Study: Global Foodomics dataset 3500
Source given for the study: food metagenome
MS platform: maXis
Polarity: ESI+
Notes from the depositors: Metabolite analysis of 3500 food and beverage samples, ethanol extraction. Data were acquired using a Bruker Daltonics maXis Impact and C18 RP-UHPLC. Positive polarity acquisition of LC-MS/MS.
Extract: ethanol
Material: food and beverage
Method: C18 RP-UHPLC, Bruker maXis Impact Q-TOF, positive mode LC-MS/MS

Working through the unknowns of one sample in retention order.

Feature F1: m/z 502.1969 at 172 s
- intense, 25-100%: 502.193 [C23H28N5O8+ precursor],148.061 [C6H6N5+]
- moderate, 5-25%: 382.173 [C21H24N3O4+],220.118,202.108 [C10H12N5+],121.029 [C7H5O2+]
- faint, 0-5%: 383.175,221.122,203.110,160.061 [C7H6N5+],149.065
Call: Ion formula probably C23H28N5O8+.

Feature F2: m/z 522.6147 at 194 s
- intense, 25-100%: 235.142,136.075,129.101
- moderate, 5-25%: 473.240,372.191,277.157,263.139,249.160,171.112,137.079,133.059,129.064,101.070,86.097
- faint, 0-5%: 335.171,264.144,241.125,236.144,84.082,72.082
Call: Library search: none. No formula scored well.

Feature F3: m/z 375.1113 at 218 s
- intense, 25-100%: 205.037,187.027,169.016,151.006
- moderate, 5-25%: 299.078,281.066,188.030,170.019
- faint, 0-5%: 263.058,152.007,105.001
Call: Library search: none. Tentative formulas, best first: C17H19N4O4S+ 0.42.

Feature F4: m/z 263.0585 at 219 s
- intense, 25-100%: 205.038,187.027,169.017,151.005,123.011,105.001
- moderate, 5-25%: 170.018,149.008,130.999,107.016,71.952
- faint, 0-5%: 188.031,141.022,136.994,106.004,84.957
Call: Probably not a sample metabolite as such: calcium adduct ion, CaC12H15O4+.
